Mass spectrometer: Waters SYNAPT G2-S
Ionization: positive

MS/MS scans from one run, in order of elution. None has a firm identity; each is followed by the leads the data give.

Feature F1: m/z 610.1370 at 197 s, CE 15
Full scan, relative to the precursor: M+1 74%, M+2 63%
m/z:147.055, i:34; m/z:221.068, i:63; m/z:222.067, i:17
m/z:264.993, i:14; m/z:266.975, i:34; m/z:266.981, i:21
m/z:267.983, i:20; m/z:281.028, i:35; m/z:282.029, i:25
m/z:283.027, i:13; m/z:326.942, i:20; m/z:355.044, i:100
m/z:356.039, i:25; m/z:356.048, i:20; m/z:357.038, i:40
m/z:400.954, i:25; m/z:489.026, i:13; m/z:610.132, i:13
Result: No annotation.

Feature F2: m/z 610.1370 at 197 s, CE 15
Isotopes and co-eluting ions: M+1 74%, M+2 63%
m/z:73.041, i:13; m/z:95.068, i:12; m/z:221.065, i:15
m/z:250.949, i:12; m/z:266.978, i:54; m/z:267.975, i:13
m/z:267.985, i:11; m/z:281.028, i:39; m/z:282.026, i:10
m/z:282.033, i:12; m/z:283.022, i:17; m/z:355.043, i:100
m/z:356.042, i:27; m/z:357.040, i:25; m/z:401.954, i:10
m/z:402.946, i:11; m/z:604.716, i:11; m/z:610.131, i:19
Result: No annotation.

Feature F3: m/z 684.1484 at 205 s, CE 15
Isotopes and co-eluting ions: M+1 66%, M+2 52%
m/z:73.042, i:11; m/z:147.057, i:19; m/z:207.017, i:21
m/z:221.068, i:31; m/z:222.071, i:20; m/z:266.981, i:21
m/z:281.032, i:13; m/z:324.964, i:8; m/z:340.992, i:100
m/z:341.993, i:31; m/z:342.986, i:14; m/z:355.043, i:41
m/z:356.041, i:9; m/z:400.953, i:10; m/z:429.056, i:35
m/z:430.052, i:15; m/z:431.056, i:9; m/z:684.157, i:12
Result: Candidate ion formulas, none certain: C32H31NO14P+ (96% of fragment height).

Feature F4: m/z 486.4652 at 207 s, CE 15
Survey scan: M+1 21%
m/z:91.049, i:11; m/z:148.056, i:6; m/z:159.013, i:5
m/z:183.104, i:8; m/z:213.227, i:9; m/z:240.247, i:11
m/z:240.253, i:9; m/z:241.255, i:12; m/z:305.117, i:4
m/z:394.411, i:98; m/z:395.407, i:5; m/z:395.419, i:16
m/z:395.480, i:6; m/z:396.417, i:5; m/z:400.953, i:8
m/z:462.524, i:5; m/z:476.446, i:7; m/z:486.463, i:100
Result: Candidate ion formulas, none certain: C33H60NO+ (35% of fragment height).

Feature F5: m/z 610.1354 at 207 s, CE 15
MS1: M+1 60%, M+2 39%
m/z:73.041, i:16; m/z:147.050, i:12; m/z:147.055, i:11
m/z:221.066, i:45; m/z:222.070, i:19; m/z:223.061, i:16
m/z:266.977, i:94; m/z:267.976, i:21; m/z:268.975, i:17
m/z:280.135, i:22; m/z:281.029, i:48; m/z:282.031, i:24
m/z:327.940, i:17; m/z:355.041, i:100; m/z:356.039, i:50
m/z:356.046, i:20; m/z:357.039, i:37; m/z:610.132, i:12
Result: Fragments with one fitting formula: 73.041 C2H5N2O+.

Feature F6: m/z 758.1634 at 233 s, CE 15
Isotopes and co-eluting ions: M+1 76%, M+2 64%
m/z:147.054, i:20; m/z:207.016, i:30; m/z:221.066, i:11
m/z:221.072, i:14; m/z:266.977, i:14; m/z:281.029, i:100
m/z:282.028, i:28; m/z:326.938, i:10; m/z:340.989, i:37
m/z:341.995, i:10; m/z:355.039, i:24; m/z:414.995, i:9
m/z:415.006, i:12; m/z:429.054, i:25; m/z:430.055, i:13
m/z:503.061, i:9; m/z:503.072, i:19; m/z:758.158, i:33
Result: Candidate ion formulas, none certain: C38H33NO14P+ (100% of fragment height).

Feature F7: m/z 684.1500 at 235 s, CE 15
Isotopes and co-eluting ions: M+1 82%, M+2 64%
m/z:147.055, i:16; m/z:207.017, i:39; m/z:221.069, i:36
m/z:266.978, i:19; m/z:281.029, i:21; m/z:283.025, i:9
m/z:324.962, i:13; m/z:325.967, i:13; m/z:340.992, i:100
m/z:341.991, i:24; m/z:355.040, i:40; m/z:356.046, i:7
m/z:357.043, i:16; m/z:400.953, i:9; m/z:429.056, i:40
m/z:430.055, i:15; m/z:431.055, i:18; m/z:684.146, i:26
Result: Unknown.

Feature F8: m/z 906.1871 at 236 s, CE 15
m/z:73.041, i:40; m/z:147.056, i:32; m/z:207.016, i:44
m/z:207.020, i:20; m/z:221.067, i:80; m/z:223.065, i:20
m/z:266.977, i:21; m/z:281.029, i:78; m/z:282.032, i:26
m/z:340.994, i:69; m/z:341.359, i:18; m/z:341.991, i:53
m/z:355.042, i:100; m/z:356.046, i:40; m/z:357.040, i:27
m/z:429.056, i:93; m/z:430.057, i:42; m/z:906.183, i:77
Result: Fragments with one fitting formula: 73.041 C2H5N2O+.

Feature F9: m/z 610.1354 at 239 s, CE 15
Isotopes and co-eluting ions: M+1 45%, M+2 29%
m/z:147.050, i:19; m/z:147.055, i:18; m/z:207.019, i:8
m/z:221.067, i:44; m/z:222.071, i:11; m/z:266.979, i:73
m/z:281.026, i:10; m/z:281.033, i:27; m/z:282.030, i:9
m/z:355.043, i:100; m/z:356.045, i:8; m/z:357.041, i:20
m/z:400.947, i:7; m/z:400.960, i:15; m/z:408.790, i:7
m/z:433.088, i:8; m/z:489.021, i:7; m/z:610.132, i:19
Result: Candidate ion formulas, none certain: C19H33NO19P+ (90% of fragment height).

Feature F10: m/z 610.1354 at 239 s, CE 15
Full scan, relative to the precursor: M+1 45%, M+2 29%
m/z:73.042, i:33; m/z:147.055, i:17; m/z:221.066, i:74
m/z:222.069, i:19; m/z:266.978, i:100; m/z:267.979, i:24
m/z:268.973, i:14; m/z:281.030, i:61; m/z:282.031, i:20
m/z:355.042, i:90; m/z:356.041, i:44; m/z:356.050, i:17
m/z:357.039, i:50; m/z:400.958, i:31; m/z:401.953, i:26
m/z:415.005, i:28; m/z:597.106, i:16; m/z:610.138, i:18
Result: Candidate ion formulas, none certain: C19H33NO19P+ (91% of fragment height).

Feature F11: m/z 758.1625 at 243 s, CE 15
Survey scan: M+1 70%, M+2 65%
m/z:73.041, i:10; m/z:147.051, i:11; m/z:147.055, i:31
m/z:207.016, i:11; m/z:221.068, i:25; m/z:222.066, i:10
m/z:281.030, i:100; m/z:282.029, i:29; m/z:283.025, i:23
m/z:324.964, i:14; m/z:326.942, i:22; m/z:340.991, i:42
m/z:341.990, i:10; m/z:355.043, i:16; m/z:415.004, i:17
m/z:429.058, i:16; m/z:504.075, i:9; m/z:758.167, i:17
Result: Candidate ion formulas, none certain: C38H33NO14P+ (96% of fragment height).

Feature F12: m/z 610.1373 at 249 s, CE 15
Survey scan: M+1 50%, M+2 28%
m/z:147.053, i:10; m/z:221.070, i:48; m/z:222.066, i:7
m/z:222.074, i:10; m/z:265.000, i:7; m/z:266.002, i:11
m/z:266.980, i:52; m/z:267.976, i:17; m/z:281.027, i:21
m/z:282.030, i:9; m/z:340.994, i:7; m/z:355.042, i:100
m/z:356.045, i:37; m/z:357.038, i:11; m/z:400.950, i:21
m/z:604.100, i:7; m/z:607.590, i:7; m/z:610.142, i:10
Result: Candidate ion formulas, none certain: C26H28NO16+ (90% of fragment height).

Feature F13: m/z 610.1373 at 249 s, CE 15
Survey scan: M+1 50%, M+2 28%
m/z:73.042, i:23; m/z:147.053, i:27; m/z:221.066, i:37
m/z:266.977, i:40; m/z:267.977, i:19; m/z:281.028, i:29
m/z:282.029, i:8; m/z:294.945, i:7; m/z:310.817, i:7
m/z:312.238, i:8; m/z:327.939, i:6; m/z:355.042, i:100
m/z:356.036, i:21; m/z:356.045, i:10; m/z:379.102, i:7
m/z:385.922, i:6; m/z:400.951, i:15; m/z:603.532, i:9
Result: Candidate ion formulas, none certain: C26H28NO16+ (77% of fragment height).

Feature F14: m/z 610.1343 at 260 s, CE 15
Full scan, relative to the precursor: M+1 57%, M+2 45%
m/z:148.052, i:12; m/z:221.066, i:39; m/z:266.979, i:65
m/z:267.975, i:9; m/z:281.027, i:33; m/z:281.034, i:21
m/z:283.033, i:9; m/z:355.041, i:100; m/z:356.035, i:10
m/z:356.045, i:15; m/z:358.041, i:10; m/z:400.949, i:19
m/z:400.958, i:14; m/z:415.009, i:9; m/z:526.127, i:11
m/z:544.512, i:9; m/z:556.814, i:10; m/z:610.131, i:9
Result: Unknown.

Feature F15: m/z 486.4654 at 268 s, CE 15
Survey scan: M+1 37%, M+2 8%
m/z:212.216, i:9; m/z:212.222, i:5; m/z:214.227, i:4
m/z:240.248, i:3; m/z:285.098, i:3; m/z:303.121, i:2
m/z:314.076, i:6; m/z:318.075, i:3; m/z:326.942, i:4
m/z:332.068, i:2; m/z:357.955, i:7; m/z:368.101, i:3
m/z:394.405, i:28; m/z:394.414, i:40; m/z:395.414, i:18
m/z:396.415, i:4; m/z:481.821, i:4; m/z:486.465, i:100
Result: Candidate ion formulas, none certain: C33H60NO+ (44% of fragment height). Top candidate: [M+H]+ of C33H59NO.

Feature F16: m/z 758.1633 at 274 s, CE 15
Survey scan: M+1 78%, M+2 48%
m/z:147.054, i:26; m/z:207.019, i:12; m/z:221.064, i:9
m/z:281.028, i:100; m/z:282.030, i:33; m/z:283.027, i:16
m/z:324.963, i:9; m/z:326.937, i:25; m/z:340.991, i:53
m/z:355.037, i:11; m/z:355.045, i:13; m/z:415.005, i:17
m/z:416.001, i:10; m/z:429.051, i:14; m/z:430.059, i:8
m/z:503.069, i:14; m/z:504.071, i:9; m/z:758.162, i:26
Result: Candidate ion formulas, none certain: C38H33NO14P+ (100% of fragment height). Top candidate: [M+H]+ of C38H32NO14P. Assuming C38H33NO14P+: fragments: 429.051 C24H14O6P+, 326.937 C7H4O13P+, 221.064 C8H13O7+, 207.019 C10H8O3P+.

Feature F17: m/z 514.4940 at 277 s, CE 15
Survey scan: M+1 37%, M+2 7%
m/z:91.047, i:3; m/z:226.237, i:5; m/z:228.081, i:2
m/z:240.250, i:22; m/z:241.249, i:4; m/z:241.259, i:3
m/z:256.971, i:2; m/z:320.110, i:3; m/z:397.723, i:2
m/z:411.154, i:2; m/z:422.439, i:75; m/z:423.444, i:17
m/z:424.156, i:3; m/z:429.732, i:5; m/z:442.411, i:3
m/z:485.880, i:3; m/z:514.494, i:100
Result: Candidate ion formulas, none certain: C35H64NO+ (49% of fragment height).

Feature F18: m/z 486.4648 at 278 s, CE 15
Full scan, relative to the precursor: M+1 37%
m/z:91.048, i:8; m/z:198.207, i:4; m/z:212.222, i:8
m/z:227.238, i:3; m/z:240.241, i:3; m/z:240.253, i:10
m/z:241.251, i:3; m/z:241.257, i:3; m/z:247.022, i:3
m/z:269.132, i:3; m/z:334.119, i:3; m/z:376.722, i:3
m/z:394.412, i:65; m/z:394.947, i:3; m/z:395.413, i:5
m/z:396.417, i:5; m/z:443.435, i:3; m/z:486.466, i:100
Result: Candidate ion formulas, none certain: C33H60NO+ (39% of fragment height).

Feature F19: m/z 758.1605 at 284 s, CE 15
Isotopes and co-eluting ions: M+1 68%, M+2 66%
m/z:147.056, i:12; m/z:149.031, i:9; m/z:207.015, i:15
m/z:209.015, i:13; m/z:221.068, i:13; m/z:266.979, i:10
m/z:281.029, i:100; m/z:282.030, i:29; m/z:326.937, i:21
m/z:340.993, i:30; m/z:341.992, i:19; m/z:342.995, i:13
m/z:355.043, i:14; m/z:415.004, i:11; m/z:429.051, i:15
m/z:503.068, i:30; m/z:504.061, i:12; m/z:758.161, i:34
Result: Candidate ion formulas, none certain: C38H33NO14P+ (100% of fragment height); C31H37NO19P+ (100% of fragment height). Top candidate: [M+H]+ of C38H32NO14P. Assuming C38H33NO14P+: peaks explained: 504.061 C29H15NO6P+, 429.051 C24H14O6P+, 326.937 C7H4O13P+.

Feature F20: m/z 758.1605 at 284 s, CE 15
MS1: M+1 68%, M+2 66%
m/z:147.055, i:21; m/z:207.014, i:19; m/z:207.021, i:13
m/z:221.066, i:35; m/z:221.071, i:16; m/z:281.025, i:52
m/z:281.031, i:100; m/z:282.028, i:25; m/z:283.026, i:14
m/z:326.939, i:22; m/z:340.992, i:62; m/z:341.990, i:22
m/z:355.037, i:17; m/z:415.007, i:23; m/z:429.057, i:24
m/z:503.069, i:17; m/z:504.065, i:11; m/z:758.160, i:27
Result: Candidate ion formulas, none certain: C38H33NO14P+ (100% of fragment height).

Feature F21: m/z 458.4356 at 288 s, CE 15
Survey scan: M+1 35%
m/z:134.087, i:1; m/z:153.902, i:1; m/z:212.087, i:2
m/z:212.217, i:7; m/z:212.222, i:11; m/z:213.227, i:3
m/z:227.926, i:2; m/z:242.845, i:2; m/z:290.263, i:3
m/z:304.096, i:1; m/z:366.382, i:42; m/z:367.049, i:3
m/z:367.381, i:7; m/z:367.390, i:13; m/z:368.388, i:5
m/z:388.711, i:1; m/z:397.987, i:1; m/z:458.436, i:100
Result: Candidate ion formulas, none certain: C31H56NO+ (38% of fragment height).

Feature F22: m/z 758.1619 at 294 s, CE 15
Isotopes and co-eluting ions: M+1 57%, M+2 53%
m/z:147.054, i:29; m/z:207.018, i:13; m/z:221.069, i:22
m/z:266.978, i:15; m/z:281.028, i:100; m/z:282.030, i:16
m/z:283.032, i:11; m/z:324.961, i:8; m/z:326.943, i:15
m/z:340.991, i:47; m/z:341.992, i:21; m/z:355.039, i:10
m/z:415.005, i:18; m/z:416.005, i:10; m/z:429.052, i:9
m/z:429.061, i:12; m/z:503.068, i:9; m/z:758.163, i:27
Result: Candidate ion formulas, none certain: C38H33NO14P+ (100% of fragment height).

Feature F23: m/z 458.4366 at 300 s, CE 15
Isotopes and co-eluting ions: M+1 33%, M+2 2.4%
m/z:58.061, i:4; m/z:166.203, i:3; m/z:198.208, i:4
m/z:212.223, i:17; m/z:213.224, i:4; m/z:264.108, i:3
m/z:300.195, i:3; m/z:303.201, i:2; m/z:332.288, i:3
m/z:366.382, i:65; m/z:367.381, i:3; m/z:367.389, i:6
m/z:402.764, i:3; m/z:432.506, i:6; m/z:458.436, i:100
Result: Candidate ion formulas, none certain: C31H56NO+ (32% of fragment height).

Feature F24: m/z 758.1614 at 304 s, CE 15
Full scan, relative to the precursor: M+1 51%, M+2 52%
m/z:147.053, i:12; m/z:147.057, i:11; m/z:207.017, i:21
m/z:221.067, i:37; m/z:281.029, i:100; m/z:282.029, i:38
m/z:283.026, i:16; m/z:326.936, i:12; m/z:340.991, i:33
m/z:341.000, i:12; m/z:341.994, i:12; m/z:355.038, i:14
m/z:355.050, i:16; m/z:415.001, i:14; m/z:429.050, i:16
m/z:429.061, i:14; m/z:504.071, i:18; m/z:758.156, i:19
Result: Candidate ion formulas, none certain: C38H33NO14P+ (96% of fragment height).

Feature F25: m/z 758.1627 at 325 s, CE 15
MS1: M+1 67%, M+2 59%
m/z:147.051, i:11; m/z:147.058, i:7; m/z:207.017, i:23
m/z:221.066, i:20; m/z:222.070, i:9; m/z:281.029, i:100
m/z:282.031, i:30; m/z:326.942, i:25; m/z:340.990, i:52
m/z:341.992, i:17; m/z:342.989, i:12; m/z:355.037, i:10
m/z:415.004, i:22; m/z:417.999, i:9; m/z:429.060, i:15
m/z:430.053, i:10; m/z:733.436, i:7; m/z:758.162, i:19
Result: Candidate ion formulas, none certain: C31H37NO19P+ (97% of fragment height).
